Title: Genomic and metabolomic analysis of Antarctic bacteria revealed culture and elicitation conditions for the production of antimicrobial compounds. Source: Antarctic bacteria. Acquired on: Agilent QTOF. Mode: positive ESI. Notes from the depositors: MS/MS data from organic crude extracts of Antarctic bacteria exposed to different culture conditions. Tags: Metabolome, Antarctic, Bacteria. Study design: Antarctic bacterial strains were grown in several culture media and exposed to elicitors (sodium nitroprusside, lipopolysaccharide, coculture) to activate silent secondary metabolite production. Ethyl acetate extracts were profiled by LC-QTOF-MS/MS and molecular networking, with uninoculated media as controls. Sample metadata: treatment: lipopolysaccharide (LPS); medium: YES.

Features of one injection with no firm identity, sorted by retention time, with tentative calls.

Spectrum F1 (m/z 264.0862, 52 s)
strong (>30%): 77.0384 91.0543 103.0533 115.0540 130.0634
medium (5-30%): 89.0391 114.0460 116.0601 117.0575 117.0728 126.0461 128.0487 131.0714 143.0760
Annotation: Ion C13H14NO5+, likely [M+H]+ of C13H13NO5; structure open.
Peak assignments: 77.0384 = C6H5+ (C7H9NO5 lost); 89.0391 = C7H5+ (C6H9NO5 lost); 91.0543 = C7H7+ (C6H7NO5 lost); 103.0533 = C8H7+ (C5H7NO5 lost); 115.0540 = C9H7+ (C4H7NO5 lost); 128.0487 = C9H6N+ (C4H8O5 lost); 130.0634 = C9H8N+ (C4H6O5 lost)

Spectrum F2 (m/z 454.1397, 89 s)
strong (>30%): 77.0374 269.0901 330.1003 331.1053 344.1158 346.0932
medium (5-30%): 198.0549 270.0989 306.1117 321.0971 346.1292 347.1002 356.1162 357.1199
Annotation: No annotation.

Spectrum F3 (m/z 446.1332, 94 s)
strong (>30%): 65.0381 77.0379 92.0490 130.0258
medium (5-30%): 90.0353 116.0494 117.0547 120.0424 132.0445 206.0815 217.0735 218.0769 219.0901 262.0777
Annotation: Low-mass fragments fit 116.0494 C8H6N+.

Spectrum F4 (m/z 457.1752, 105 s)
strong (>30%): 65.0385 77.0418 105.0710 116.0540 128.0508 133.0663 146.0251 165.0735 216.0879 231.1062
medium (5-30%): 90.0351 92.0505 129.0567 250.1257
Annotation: Low-mass fragments fit 65.0385 C5H5+.

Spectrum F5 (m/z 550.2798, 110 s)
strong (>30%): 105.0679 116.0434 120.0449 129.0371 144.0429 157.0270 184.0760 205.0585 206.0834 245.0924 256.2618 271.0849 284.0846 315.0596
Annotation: Unknown.

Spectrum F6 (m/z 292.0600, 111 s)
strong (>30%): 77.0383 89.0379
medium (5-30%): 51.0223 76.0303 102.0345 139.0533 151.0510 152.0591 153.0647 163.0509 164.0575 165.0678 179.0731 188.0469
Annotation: Ranked ion formulas (unconfirmed): C12H15NNaO4S+ 0.11.

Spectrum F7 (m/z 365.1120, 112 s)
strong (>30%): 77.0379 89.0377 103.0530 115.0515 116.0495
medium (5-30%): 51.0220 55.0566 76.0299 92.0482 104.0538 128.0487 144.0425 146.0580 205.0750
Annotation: Tentative composition C20H17N2O5+.
Chance of each structure for C20H16N2O5 [M+H]+: O=C1ON=C(c2ccccc2)C1COCC1C(=O)ON=C1c1ccccc1, p=0.05; CCOC(=O)C1(CN2C(=O)c3ccccc3C2=O)C(=O)Nc2ccccc21, p=0.04; O=C1ON=C(c2ccccc2)C1COCC1=NOC(=O)C1c1ccccc1, p=0.04; CC(=O)c1cc2c(cc1NC(=O)c1c(-c3ccccc3)noc1C)OCO2, p=0.03; something else, p=0.84
Peak assignments: 51.0220 = C4H3+; 77.0379 = C6H5+; 89.0377 = C7H5+; 92.0482 = C6H6N+; 103.0530 = C8H7+; 116.0495 = C8H6N+; 128.0487 = C9H6N+; 144.0425 = C9H6NO+; 146.0580 = C9H8NO+; 205.0750 = C14H9N2+ (C6H8O5 lost)

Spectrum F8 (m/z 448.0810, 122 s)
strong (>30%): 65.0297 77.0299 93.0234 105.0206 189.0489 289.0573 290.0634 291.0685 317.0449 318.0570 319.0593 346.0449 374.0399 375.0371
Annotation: Ranked ion formulas (unconfirmed): C19H18N3O8S+ 0.08.

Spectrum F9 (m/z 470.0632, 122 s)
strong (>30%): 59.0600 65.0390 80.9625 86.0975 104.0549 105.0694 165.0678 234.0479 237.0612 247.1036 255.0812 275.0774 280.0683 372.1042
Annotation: Low-mass fragments fit 86.0975 C5H12N+, 65.0390 C5H5+, 59.0600 C2H7N2+. Commonly read as 86.0975 (leucine or isoleucine immonium), though other structures fit.

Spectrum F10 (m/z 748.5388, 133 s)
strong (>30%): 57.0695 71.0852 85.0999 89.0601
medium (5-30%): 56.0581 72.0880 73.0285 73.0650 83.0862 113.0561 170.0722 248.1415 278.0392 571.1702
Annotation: Tentatively CCCCCCCCCCOCCOCCOCCOCCOCCOCCOCCOCCOCCOCCOCCOCCOCCO or a related isomer (C36H74O14, [M+NH4]+). Likely class: Organooxygen compounds. This scan alone may not settle the call.
Chance of each structure for C36H74O14 [M+NH4]+: CCCCCCCCCCOCCOCCOCCOCCOCCOCCOCCOCCOCCOCCOCCOCCOCCO, p=0.30; something else, p=0.70
Peak assignments: 57.0695 = C4H9+; 71.0852 = C5H11+; 73.0285 = C3H5O2+; 73.0650 = C4H9O+; 83.0862 = C6H11+; 85.0999 = C6H13+; 89.0601 = C4H9O2+; 248.1415 = C18H18N+

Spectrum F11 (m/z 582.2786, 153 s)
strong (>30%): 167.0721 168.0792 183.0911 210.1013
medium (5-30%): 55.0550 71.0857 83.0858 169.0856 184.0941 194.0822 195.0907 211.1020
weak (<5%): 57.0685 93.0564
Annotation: Low-mass fragments fit 83.0858 C6H11+, 71.0857 C5H11+, 55.0550 C4H7+.

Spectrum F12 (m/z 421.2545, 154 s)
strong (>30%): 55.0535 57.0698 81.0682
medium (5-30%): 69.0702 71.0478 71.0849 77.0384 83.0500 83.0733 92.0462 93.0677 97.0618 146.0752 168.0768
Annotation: Low-mass fragments fit 83.0500 C5H7O+, 71.0849 C5H11+, 69.0702 C5H9+, 57.0698 C4H9+, 55.0535 C4H7+.

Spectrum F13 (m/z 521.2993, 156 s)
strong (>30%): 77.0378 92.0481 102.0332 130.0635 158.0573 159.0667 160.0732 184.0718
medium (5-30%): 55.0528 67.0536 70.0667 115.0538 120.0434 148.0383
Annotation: Low-mass fragments fit 55.0528 C4H7+. Ranked ion formulas (unconfirmed): C31H41N2O5+ 0.08.

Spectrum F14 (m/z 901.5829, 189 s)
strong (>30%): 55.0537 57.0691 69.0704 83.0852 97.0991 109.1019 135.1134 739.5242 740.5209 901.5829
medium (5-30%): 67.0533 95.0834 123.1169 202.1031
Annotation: Low-mass fragments fit 123.1169 C9H15+, 109.1019 C8H13+, 83.0852 C6H11+, 69.0704 C5H9+, 57.0691 C4H9+, 55.0537 C4H7+.

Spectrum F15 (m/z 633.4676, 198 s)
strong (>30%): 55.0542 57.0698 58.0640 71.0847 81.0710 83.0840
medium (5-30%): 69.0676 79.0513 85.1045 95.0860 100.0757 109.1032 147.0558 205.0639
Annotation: Low-mass fragments fit 95.0860 C7H11+, 83.0840 C6H11+, 81.0710 C6H9+, 71.0847 C5H11+, 58.0640 C3H8N+, 57.0698 C4H9+, 55.0542 C4H7+.
